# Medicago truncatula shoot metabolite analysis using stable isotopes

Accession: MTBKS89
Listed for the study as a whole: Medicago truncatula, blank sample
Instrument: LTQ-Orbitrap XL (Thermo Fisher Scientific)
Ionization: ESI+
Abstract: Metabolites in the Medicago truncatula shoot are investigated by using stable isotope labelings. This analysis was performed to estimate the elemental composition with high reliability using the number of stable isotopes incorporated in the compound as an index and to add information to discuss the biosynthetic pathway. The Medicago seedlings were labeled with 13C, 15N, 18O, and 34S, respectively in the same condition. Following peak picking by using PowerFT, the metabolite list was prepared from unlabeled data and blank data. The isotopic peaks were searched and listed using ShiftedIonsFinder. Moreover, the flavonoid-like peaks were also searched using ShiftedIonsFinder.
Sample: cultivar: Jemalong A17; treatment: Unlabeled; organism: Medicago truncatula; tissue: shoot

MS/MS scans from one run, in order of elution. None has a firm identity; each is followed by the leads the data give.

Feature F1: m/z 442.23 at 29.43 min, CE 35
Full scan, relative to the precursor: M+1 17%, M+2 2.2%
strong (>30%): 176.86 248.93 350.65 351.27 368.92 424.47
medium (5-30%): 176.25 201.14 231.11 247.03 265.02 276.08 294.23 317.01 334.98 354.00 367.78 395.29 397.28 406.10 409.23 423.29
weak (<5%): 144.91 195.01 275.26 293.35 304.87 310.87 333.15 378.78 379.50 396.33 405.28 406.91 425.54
Tentative composition C19H32N5O7+. The call may need more than this one scan.

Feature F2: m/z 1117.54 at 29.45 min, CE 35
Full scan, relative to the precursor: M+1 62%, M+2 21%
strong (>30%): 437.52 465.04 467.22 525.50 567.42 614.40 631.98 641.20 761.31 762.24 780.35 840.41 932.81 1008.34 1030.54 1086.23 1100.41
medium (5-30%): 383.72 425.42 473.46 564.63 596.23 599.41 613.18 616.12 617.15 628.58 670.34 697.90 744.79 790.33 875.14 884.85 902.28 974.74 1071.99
Tentative composition C54H85O24+. The call may need more than this one scan.

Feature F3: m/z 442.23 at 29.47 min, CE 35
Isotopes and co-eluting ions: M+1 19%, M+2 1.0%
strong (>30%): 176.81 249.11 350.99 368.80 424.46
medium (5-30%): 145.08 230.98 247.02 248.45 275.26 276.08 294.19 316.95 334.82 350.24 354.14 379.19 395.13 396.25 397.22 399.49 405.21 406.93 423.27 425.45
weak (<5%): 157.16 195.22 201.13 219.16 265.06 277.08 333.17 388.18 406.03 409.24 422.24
Tentative composition C19H32N5O7+. The call may need more than this one scan.

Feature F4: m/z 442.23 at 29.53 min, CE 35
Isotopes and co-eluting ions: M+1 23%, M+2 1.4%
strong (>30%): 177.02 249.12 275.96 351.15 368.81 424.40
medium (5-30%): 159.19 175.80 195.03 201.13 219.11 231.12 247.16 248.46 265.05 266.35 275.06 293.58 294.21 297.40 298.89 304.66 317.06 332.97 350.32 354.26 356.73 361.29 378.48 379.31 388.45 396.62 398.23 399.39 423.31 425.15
Tentative composition C19H32N5O7+. The call may need more than this one scan.

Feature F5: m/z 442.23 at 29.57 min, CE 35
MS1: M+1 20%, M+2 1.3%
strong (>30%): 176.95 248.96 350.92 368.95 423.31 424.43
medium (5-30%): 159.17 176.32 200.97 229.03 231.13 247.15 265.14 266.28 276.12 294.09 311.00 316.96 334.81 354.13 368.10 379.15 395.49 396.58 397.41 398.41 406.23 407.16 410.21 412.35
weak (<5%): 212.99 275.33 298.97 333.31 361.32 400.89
Tentative composition C19H32N5O7+. The call may need more than this one scan.

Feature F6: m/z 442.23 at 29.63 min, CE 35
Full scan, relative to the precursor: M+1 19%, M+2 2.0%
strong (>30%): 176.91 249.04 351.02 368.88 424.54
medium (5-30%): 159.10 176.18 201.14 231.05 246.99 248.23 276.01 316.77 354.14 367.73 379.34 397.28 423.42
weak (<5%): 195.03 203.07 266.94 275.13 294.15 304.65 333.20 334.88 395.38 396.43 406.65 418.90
Tentative composition C19H32N5O7+. The call may need more than this one scan.

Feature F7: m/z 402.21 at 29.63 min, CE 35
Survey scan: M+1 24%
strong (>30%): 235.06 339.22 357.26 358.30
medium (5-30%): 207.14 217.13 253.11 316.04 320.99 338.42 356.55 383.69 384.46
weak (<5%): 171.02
Tentative composition C19H32NO8+. The call may need more than this one scan.

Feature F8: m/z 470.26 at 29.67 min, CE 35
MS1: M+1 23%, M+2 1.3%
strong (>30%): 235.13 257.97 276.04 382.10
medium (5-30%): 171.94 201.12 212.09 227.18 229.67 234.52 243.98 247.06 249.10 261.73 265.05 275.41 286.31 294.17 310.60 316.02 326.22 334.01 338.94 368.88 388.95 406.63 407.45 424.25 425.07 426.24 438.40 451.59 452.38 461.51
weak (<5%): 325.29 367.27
Tentative composition C21H36N5O7+. The call may need more than this one scan.

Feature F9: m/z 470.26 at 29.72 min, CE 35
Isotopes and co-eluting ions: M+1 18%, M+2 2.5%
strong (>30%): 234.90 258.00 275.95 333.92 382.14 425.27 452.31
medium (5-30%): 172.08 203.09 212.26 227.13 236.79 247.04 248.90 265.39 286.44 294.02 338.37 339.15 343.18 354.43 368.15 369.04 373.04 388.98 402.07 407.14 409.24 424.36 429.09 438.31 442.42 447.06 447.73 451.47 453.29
Tentative composition C21H36N5O7+. The call may need more than this one scan.

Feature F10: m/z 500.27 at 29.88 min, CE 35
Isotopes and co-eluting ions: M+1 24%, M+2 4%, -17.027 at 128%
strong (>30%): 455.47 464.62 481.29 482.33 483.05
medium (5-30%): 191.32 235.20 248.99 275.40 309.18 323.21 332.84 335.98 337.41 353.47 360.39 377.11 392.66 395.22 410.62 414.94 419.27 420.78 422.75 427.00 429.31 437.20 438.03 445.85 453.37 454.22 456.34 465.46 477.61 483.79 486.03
Tentative composition C22H38N5O8+. The call may need more than this one scan.

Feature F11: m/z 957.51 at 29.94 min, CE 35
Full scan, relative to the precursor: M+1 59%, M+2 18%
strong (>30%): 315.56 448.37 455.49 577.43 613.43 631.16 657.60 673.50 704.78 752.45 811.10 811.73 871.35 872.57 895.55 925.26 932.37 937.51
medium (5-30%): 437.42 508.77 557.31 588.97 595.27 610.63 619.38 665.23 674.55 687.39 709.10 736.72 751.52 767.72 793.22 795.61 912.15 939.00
Tentative composition C48H77O19+. The call may need more than this one scan.

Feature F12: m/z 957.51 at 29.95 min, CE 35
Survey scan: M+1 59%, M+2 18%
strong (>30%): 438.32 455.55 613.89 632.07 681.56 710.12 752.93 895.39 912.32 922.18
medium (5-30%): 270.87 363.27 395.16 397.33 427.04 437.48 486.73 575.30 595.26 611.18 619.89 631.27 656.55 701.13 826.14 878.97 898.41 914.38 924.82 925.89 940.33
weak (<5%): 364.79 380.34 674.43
Tentative composition C48H77O19+. The call may need more than this one scan.

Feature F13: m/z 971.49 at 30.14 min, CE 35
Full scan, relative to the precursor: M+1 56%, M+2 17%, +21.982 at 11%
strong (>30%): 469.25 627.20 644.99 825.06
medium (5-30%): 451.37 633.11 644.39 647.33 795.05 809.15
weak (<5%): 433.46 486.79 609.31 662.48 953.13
Tentative composition C48H75O20+. The call may need more than this one scan.

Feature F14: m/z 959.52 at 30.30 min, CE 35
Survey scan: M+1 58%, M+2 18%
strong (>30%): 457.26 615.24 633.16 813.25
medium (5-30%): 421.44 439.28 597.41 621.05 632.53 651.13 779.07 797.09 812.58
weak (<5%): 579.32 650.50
Tentative composition C48H79O19+. The call may need more than this one scan.

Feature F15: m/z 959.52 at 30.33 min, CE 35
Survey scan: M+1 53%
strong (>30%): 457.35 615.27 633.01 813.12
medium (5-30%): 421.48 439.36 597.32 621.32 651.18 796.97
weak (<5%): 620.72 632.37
Tentative composition C48H79O19+. The call may need more than this one scan.

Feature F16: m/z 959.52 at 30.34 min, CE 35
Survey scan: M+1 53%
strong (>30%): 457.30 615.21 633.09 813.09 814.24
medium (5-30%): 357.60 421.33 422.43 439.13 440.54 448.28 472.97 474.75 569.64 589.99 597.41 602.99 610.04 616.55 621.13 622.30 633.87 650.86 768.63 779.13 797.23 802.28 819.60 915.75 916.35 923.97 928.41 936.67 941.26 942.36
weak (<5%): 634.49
Tentative composition C48H79O19+. The call may need more than this one scan.
